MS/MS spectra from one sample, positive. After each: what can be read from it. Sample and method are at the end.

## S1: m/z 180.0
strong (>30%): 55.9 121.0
Reads as inorganic or metal-containing ion. A better scan would help confirm this. (p = 0.78). Observed at 223 s.

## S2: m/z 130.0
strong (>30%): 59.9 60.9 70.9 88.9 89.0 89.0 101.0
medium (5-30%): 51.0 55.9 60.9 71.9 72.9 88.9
Reads as inorganic or metal-containing ion. A better scan would help confirm this. (p = 0.78). Observed at 225 s.

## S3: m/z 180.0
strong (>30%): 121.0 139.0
Reads as inorganic or metal-containing ion. A better scan would help confirm this. (p = 0.78). Observed at 225 s.

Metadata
MS platform: ABI Sciex 5600 TripleTOF
Run type: standard
This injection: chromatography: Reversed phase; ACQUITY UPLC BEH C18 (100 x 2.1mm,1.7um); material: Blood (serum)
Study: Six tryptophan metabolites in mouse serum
